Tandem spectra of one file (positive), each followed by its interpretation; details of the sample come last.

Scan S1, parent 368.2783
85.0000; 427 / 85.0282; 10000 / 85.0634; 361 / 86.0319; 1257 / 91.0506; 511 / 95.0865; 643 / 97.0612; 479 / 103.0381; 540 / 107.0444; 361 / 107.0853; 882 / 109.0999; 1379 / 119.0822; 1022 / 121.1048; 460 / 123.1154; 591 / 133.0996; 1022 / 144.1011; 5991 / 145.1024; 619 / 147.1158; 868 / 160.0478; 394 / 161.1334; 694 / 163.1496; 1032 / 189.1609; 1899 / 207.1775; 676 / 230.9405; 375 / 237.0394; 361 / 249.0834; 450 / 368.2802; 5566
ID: Ion formula C21H38NO4+; adduct and structure open. Likely class: Fatty Acyls. A better scan would help confirm this. RT = 5.5 min.
Peak assignments: 368.2802 C21H38NO4+ (precursor); 147.1158 C11H15+; 144.1011 C7H14NO2+; 123.1154 C9H15+; 109.0999 C8H13+; 107.0853 C8H11+; 103.0381 C4H7O3+; 85.0282 C4H5O2+

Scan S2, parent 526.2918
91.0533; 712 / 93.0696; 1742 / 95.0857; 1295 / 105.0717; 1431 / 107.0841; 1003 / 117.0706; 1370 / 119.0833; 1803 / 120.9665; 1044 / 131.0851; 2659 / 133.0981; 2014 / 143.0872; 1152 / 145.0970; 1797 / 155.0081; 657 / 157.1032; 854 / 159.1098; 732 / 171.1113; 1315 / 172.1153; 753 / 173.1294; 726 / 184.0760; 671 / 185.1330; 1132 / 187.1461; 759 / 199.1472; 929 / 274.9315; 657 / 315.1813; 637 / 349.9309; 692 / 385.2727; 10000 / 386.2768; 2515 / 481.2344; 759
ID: Ion formula C27H45NO7P+; adduct and structure open. Likely class: Glycerophospholipids. A better scan would help confirm this. RT = 6.2 min.
Peak assignments: 481.2344 C25H38O7P+ (C2H7N lost); 385.2727 C25H37O3+; 199.1472 C15H19+; 184.0760 C12H10NO+; 131.0851 C10H11+; 95.0857 C7H11+; 93.0696 C7H9+; 91.0533 C7H7+

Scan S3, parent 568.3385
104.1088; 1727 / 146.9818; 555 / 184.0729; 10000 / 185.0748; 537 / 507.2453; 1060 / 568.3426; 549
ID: Likely the lipid LPC 22:6 (C30H50NO7P, [M+H]+). A better scan would help confirm this. RT = 6.3 min.
Peak assignments: 568.3426 C30H51NO7P+ (precursor); 184.0729 C5H15NO4P+

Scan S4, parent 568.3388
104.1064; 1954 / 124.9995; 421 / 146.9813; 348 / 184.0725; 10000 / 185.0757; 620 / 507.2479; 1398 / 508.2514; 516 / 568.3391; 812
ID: Likely the lipid LPC 22:6 (C30H50NO7P, [M+H]+). RT = 6.3 min.
Peak assignments: 568.3391 C30H51NO7P+ (precursor); 184.0725 C5H15NO4P+; 124.9995 C2H6O4P+; 104.1064 C5H14NO+

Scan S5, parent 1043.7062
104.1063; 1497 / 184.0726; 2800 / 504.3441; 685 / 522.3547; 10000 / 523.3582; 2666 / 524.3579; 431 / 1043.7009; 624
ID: Ion formula C52H105N2O14P2+; adduct and structure open. Some main peaks are unassigned, so the spectrum may be mixed. RT = 6.7 min

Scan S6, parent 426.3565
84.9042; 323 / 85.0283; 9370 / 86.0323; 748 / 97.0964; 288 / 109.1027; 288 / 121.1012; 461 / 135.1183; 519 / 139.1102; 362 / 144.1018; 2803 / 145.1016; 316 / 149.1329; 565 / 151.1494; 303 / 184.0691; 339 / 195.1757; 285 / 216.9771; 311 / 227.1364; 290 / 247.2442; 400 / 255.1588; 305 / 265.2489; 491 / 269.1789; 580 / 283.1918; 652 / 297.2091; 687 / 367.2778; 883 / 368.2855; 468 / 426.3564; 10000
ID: Ion formula C25H48NO4+; adduct and structure open. Likely class: Fatty Acyls. A better scan would help confirm this. RT = 6.9 min.
Peak assignments: 426.3564 C25H48NO4+ (precursor); 149.1329 C11H17+; 144.1018 C7H14NO2+; 121.1012 C9H13+; 85.0283 C4H5O2+

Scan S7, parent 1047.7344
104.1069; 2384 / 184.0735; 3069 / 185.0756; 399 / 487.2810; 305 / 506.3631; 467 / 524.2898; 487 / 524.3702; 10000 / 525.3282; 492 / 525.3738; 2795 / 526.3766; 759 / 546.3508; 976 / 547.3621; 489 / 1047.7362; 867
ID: Ion formula C52H109N2O14P2+; adduct and structure open. Some main peaks are unassigned, so the spectrum may be mixed. RT = 7.3 min

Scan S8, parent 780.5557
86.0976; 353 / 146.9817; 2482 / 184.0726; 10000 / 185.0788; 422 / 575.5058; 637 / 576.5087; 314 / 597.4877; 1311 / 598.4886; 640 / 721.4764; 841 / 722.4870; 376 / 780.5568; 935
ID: Tentative composition C42H80NNaO8P+. Likely class: Glycerophospholipids. RT = 7.5 min.
Peak assignments: 780.5568 C42H80NNaO8P+ (precursor); 721.4764 C39H71NaO8P+ (C3H9N lost); 597.4877 C39H65O4+; 146.9817 C2H5NaO4P+

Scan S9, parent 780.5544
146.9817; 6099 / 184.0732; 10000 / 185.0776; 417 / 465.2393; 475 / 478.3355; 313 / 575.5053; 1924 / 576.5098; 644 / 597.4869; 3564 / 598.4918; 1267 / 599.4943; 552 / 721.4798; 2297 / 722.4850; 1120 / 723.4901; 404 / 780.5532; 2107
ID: Tentative composition C42H80NNaO8P+. Likely class: Glycerophospholipids. RT = 7.7 min.
Peak assignments: 780.5532 C42H80NNaO8P+ (precursor); 575.5053 C40H65NO+•; 146.9817 C2H5NaO4P+

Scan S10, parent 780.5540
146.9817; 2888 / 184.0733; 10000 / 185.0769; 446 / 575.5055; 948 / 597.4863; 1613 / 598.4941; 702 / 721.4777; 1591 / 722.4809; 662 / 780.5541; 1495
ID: Tentative composition C42H80NNaO8P+. Likely class: Glycerophospholipids. RT = 7.8 min.
Peak assignments: 780.5541 C42H80NNaO8P+ (precursor); 721.4777 C39H71NaO8P+ (C3H9N lost); 146.9817 C2H5NaO4P+

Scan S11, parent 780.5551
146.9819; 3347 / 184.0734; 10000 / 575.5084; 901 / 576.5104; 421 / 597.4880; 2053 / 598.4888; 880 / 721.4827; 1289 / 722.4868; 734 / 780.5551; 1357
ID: Tentative composition C42H80NNaO8P+. Likely class: Glycerophospholipids. RT = 7.9 min.
Peak assignments: 780.5551 C42H80NNaO8P+ (precursor); 597.4880 C39H65O4+; 146.9819 C2H5NaO4P+

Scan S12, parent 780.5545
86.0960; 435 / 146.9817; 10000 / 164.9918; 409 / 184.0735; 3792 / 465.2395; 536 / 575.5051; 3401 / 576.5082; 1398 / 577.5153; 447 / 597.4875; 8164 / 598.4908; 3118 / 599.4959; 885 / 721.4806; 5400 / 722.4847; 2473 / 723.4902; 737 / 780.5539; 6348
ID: Ion C42H80NNaO8P+, likely [M+Na]+ of C42H80NO8P; structure open. Likely class: Glycerophospholipids. RT = 7.9 min.
Peak assignments: 780.5539 C42H80NNaO8P+ (precursor); 597.4875 C39H65O4+; 164.9918 C2H7NaO5P+; 146.9817 C2H5NaO4P+; 86.0960 C5H12N+

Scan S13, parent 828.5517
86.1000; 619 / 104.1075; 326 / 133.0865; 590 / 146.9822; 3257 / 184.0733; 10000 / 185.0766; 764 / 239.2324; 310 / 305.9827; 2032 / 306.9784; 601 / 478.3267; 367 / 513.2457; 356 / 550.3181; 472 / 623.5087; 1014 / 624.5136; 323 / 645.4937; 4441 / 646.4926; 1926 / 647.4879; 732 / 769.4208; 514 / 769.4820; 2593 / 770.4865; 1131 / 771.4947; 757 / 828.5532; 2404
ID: Tentative composition C46H80NNaO8P+. Likely class: Glycerophospholipids. RT = 8.0 min.
Peak assignments: 828.5532 C46H80NNaO8P+ (precursor); 645.4937 C38H71NaO4P+; 146.9822 C2H5NaO4P+

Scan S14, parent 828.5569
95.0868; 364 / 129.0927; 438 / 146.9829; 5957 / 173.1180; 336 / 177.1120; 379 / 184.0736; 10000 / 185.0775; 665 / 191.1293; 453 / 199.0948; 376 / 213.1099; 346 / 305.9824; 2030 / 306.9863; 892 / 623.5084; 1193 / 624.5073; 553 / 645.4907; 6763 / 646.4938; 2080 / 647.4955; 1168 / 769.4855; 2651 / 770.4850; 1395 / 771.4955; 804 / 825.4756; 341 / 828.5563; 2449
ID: Likely the lipid PC 40:9 (C48H78NO8P, [M+H]+). A better scan would help confirm this. RT = 8.0 min.
Peak assignments: 828.5563 C48H79NO8P+ (precursor); 771.4955 C45H72O8P+ (C3H7N lost); 770.4850 C45H71O8P+•; 624.5073 C37H71NO4P+; 184.0736 C5H15NO4P+; 146.9829 C4H4O4P+

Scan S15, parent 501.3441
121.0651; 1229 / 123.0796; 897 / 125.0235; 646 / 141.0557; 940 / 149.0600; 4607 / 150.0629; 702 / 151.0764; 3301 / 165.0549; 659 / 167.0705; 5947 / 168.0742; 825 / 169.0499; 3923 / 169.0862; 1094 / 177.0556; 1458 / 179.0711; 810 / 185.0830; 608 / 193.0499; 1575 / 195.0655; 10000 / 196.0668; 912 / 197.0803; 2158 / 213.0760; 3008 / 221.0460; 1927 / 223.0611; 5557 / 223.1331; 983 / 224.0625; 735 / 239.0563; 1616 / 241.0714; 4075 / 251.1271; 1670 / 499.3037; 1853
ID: By mass alone: 169.0862 C9H13O3+, 167.0705 C9H11O3+, 125.0235 C6H5O3+, 121.0651 C8H9O+. RT = 8.3 min

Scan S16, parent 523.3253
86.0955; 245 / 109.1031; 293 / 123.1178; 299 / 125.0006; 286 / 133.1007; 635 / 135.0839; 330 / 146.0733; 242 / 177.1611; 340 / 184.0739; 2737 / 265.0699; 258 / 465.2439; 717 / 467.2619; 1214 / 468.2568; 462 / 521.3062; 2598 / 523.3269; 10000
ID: Precursor loses C4H8 to 467.2619. By mass alone: 133.1007 C10H13+, 86.0955 C5H12N+. RT = 8.4 min

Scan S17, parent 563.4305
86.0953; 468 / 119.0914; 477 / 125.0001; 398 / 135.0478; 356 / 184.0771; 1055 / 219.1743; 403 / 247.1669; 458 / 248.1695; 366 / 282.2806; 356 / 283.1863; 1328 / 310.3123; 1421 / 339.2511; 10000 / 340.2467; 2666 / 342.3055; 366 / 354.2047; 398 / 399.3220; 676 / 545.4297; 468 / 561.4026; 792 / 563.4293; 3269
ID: Tentative composition C32H60NaO6+. A better scan would help confirm this. RT = 8.5 min.
Peak assignments: 563.4293 C32H60NaO6+ (precursor); 399.3220 C25H44NaO2+; 283.1863 C14H28NaO4+; 219.1743 C15H23O+

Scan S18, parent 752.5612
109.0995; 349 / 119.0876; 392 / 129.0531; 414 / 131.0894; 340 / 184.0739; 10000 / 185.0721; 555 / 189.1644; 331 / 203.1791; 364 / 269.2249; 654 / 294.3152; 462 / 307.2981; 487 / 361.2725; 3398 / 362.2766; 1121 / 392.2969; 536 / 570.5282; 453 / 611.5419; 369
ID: Ion formula C43H79NO7P+; adduct and structure open. RT = 8.7 min

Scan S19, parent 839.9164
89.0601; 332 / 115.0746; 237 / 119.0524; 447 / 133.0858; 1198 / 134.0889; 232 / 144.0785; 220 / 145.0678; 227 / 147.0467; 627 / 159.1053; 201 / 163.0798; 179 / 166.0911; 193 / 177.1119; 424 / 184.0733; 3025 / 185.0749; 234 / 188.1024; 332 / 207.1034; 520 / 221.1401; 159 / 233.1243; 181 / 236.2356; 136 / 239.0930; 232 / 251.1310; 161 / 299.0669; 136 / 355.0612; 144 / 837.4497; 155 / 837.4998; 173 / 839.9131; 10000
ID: By mass alone: 133.0858 C6H13O3+, 89.0601 C4H9O2+. RT = 8.8 min

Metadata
Species: Homo sapiens
Mass spectrometer: maXis
Run details: material: plasma
Study: S aureus infection biomarkers
Tags: GNPS, Metabolomics, plasma, human
